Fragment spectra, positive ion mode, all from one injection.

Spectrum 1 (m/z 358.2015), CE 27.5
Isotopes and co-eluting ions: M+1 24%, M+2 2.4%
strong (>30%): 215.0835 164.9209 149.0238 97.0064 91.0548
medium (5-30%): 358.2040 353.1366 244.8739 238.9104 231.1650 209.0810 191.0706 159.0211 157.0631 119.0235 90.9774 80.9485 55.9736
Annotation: Best ion formula, uncertain: C21H28NO4+. Some main peaks are unassigned, so the spectrum may be mixed. Observed at 157 s.

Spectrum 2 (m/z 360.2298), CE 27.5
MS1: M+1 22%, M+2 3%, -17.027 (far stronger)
strong (>30%): 343.2035 [C18H32O4P+ (NH3 lost)] 287.1410 [C14H24O4P+ (C4H11N lost)]
medium (5-30%): 337.2906 322.9822 259.1099 [C12H20O4P+ (C6H15N lost)] 243.2528 231.0781 [C10H16O4P+ (C8H19N lost)] 203.0465 [C8H12O4P+ (C10H23N lost)] 180.1817 175.0166 [C6H8O4P+ (C12H27N lost)] 164.9208 107.9672 97.0077 82.9457 80.9485
Annotation: Best ion formula, uncertain: C18H35NO4P+. Confidence 0.83. Observed at 158 s.

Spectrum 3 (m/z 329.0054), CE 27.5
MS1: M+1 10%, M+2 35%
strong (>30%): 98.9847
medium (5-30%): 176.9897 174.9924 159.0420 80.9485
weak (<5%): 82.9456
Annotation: Best ion formula, uncertain: C9H19Cl3O4P+. What was isolated is the M+2 isotope of that ion. Observed at 158 s.

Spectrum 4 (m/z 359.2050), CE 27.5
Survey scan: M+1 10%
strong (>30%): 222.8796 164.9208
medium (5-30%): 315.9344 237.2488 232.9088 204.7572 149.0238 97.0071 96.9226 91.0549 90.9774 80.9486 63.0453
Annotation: Best ion formula, uncertain: C21H28NO4+. What was isolated is the M+1 isotope of that ion. Observed at 159 s.

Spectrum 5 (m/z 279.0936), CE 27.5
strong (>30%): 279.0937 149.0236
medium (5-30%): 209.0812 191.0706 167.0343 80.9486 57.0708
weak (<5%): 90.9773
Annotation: Best ion formula, uncertain: C18H16OP+. Some main peaks are unassigned, so the spectrum may be mixed. The spectrum may be mixed. Observed at 159 s.

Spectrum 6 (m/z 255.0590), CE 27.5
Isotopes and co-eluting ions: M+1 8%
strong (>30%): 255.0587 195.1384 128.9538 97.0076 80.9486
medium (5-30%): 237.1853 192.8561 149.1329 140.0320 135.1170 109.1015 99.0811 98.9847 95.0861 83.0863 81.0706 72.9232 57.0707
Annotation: Not annotated. Observed at 159 s.

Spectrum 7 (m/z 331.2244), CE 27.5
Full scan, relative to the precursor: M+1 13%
strong (>30%): 331.2254 [C19H32NaO3+ (precursor)] 98.9847 65.9829
medium (5-30%): 278.7476 176.9893 159.0420 [C8H8NaO2+ (C11H24O lost)] 97.0065 82.9457 80.9485
weak (<5%): 315.1092 286.8881 243.9285 211.0438 144.8646 93.9343 60.9576
Annotation: Ion C19H32NaO3+, likely [M+Na]+ of C19H32O3; structure open. This ion alone may not settle the call. Confidence 0.81. Observed at 161 s.

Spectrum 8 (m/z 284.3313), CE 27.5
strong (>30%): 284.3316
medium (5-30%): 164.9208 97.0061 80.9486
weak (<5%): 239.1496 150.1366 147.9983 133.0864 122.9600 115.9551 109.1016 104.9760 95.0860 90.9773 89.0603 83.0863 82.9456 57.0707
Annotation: No annotation. The spectrum may be mixed. Observed at 162 s.

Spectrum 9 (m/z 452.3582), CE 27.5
strong (>30%): 163.1331 [C8H19O3+] 155.0706 [C8H11O3+] 145.1225 [C8H17O2+] 133.0862 [C6H13O3+] 117.0551 [C5H9O3+] 89.0604 [C4H9O2+]
medium (5-30%): 317.1965 267.1441 [C11H23O7+ (C12H27N lost)] 255.1596 239.1493 [C10H23O6+] 217.1077 [C10H17O5+] 173.0816 [C8H13O4+] 161.0813 [C7H13O4+] 157.0863 [C8H13O3+] 149.1177 [C7H17O3+] 111.0446 [C6H7O2+] 97.0066 57.0707 [C4H9+]
Annotation: [M+NH4]+ of C23H46O7; a weak lead is CCCCCCCOCCOCCOCCOCCOCCOC(=O)CCCCC or something close to it. Confidence 0.51. The spectrum may be mixed. Observed at 162 s.

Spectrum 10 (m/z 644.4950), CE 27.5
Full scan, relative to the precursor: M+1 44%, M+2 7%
strong (>30%): 133.0862 [C6H13O3+] 89.0604 [C4H9O2+]
medium (5-30%): 406.6525 226.9526 179.0163 177.1125 [C8H17O4+] 150.9369 149.1176 [C7H17O3+] 131.0704 [C6H11O3+] 117.0914 [C6H13O2+] 107.0707 [C4H11O3+] 97.0064 87.0447 [C4H7O2+] 85.1018 [C6H13+] 80.9485 73.0656 [C4H9O+] 71.0863 [C5H11+] 57.0708 [C4H9+]
Annotation: [M+NH4]+ of C32H66O11; a weak lead is CCCCCCCCCCCCOCCOCCOCCOCCOCCOCCOCCOCCOCCOCCO or something close to it. Likely class: Organooxygen compounds. Confidence 0.51. Observed at 162 s.
Structure candidates for C32H66O11 [M+NH4]+, most likely first: CCCCCCCCCCCCOCCOCCOCCOCCOCCOCCOCCOCCOCCOCCO: 0.51; not listed: 0.49

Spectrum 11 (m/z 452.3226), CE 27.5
strong (>30%): 163.1331 [C8H19O3+] 155.0704 [C8H11O3+] 145.1226 [C8H17O2+] 133.0863 [C6H13O3+] 117.0551 [C5H9O3+] 89.0603 [C4H9O2+]
medium (5-30%): 317.1971 267.1444 [C11H23O7+ (C11H23NO lost)] 255.1594 239.1492 [C10H23O6+] 217.1073 [C10H17O5+] 173.0809 [C8H13O4+] 161.0813 [C7H13O4+] 157.0863 [C8H13O3+] 149.1174 [C7H17O3+] 107.0707 [C4H11O3+] 97.0070 57.0707 [C4H9+]
Annotation: Tentatively Bis[2-(2-butoxyethoxy)ethyl] hexandioate, CCCCOCCOCCOC(=O)CCCCC(=O)OCCOCCOCCCC (C22H42O8, [M+NH4]+). Confidence 0.69. The spectrum may be mixed. Observed at 163 s.
Structure candidates for C22H42O8 [M+NH4]+, most likely first: Bis[2-(2-butoxyethoxy)ethyl] hexandioate, CCCCOCCOCCOC(=O)CCCCC(=O)OCCOCCOCCCC: 0.69; not listed: 0.31

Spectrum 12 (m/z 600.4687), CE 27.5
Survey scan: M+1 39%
strong (>30%): 133.0862 [C6H13O3+] 89.0603 [C4H9O2+]
medium (5-30%): 497.9627 461.7732 211.8557 198.0666 177.1125 [C8H17O4+] 169.1938 149.1176 [C7H17O3+] 97.0073 92.9956 87.0447 [C4H7O2+] 85.1018 [C6H13+] 73.0654 [C4H9O+] 71.0864 [C5H11+] 57.0708 [C4H9+]
weak (<5%): 178.8047 80.9487
Annotation: Likely Polidocanol, CCCCCCCCCCCCOCCOCCOCCOCCOCCOCCOCCOCCOCCO or a close isomer (C30H62O10, [M+NH4]+). Confidence 0.78. Observed at 164 s.
Structure candidates for C30H62O10 [M+NH4]+, most likely first: Polidocanol, CCCCCCCCCCCCOCCOCCOCCOCCOCCOCCOCCOCCOCCO: 0.78; not listed: 0.22

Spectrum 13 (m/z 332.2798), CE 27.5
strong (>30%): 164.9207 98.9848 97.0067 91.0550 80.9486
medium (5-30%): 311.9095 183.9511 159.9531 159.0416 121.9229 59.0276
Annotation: Best ion formula, uncertain: C18H38NO4+. This scan alone may not settle the call. Some main peaks are unassigned, so the spectrum may be mixed. The spectrum may be mixed. Observed at 164 s.

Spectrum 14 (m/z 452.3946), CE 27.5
strong (>30%): 163.1330 [C8H19O3+] 155.0705 [C8H11O3+] 145.1225 [C8H17O2+] 133.0862 117.0550 [C5H9O3+] 89.0603
medium (5-30%): 317.1963 267.1443 255.1591 239.1488 [C10H23O6+] 217.1076 161.0811 [C7H13O4+] 157.0862 [C8H13O3+] 149.1174 [C7H17O3+] 107.0708 [C4H11O3+] 97.0071 80.9486 59.0500 [C3H7O+]
Annotation: Ion C24H54NO6+, likely [M+NH4]+ of C24H50O6; structure open. This scan alone may not settle the call. Confidence 0.75. The spectrum may be mixed. Observed at 165 s.
Structure candidates for C24H50O6 [M+NH4]+, most likely first: CCCCCCCCCCCCCCOCCOCCOCCOCCOCCO: 0.21; CCCCCCCCCCOCCOCCOCCOCCOCCOCCCC: 0.06; not listed: 0.73

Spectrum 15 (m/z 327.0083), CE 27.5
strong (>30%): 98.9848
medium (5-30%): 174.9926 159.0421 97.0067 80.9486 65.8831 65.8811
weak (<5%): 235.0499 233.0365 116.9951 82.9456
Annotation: Best ion formula, uncertain: C9H19Cl3O4P+. The spectrum may be mixed. Observed at 168 s.

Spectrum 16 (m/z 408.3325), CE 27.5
strong (>30%): 251.0472 117.0551 [C5H9O3+] 89.0604
medium (5-30%): 311.1051 223.1180 [C9H19O6+ (C12H27N lost)] 195.1231 [C8H19O5+] 164.9208 163.0966 [C7H15O4+] 133.0862 97.0074 90.9772 85.1019 [C6H13+] 80.9486 71.0864 [C5H11+] 66.0364 66.0345 59.0500 [C3H7O+] 57.0708 [C4H9+]
Annotation: Ion C21H46NO6+, likely [M+NH4]+ of C21H42O6; structure open. Likely class: Carboxylic acids and derivatives. Confidence 0.81. The spectrum may be mixed. Observed at 168 s.
Structure candidates for C21H42O6 [M+NH4]+, most likely first: methyl 2-[2-[2-(2-dodecoxyethoxy)ethoxy]ethoxy]acetate, CCCCCCCCCCCCOCCOCCOCCOCC(=O)OC: 0.43; not listed: 0.57

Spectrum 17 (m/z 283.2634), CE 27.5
strong (>30%): 283.2638 [C18H35O2+ (precursor)] 164.9209 95.0862 [C7H11+ (C11H24O2 lost)]
medium (5-30%): 195.1384 171.0242 149.1326 [C11H17+ (C7H18O2 lost)] 135.1171 [C10H15+ (C8H20O2 lost)] 123.1173 [C9H15+ (C9H20O2 lost)] 114.9619 109.1018 [C8H13+ (C10H22O2 lost)] 97.1018 [C7H13+ (C11H22O2 lost)] 97.0068 89.0604 83.0862 [C6H11+] 81.0706 [C6H9+] 80.9487 69.0708 [C5H9+] 57.0708 [C4H9+]
Annotation: Ion C18H35O2+, likely [M+H]+ of C18H34O2; structure open. Confidence 0.90. The spectrum may be mixed. Observed at 169 s.

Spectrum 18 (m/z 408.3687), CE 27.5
strong (>30%): 251.0472 117.0551 [C5H9O3+]
medium (5-30%): 311.1044 223.1179 222.8796 195.1230 [C8H19O5+] 164.9211 163.0970 [C7H15O4+] 133.0864 89.0603 87.0448 [C4H7O2+] 80.9486 71.0862 [C5H11+] 66.0328 59.0500 [C3H7O+] 57.0707 [C4H9+]
weak (<5%): 97.0059 90.9772
Annotation: Best ion formula, uncertain: C22H50NO5+. This spectrum alone may not be enough to confirm it. Confidence 0.72. The spectrum may be mixed. Observed at 169 s.
Structure candidates for C22H46O5 [M+NH4]+, most likely first: 2-[2-[2-(2-tetradecoxyethoxy)ethoxy]ethoxy]ethanol, CCCCCCCCCCCCCCOCCOCCOCCOCCO: 0.19; not listed: 0.81

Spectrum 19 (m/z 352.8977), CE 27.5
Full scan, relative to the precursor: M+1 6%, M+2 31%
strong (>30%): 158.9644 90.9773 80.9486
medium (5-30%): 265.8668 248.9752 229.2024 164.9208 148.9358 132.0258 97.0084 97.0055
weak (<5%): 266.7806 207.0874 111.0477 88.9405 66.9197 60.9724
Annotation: Reads as inorganic or metal-containing ion. Confidence 0.80. Observed at 169 s.

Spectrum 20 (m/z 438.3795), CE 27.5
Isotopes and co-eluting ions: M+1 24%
strong (>30%): 239.1492 [C10H23O6+ (C13H29N lost)] 133.0862 89.0603 65.8872
medium (5-30%): 195.1233 [C8H19O5+] 177.1125 164.9207 163.0968 [C7H15O4+] 151.0966 [C6H15O4+] 149.1174 [C7H17O3+] 103.0758 [C5H11O2+] 103.0395 [C4H7O3+] 97.0059 90.9772 80.9485 71.0863 [C5H11+] 65.8891 57.0706 [C4H9+]
Annotation: Ion C23H52NO6+, likely [M+NH4]+ of C23H48O6; structure open. Likely class: Organooxygen compounds. Confidence 0.90. Observed at 171 s.
Structure candidates for C23H48O6 [M+NH4]+, most likely first: 2-[2-[2-[2-(2-tridecoxyethoxy)ethoxy]ethoxy]ethoxy]ethanol, CCCCCCCCCCCCCOCCOCCOCCOCCOCCO: 0.31; CCCCCCCCCCCC(C)OCCOCCOCCOCCOCCO (in silico): 0.05; not listed: 0.64

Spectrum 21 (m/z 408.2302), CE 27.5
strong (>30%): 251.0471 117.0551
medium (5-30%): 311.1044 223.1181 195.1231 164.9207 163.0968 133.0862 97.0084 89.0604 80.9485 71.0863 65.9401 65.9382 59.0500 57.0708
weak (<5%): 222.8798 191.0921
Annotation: Low-mass fragments fit 163.0968 C7H15O4+, 133.0862 C6H13O3+, 117.0551 C5H9O3+. Commonly read as 133.0862 (polyethylene glycol unit), though other structures fit. The spectrum may be mixed. Observed at 174 s.

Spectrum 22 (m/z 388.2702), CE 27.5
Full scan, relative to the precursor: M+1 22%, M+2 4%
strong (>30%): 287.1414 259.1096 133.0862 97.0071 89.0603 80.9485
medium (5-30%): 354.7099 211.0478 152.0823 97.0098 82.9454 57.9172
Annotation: Low-mass fragments fit 152.0823 C7H10N3O+, 133.0862 C6H13O3+, 89.0603 C4H9O2+. Commonly read as 133.0862 (polyethylene glycol unit), 89.0603 (polyethylene glycol unit), though other structures fit. Observed at 174 s.

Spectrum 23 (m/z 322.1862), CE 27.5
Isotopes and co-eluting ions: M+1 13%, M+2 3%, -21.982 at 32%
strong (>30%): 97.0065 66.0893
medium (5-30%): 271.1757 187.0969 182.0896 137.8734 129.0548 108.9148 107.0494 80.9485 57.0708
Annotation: Low-mass fragments fit 129.0548 C6H9O3+, 107.0494 C7H7O+. Observed at 174 s.

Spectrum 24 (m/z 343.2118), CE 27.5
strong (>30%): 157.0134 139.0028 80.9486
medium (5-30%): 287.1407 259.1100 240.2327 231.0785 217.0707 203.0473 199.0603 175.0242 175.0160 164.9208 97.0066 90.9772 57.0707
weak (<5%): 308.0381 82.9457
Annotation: Ion C18H31O6+, likely [M+H]+ of C18H30O6; structure open. Some main peaks are unassigned, so the spectrum may be mixed. The spectrum may be mixed. Observed at 175 s.

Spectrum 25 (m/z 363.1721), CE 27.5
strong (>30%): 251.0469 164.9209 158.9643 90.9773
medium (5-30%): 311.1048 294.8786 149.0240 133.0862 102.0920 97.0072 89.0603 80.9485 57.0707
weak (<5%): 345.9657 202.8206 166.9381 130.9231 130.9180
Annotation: Best ion formula, uncertain: C20H28O4P+. Some main peaks are unassigned, so the spectrum may be mixed. The spectrum may be mixed. Observed at 175 s.

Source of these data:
MS platform: Thermo Q Exactive Orbitrap
This injection: run type: blank; method: hexane phase; reversed phase C18; positive mode
Project: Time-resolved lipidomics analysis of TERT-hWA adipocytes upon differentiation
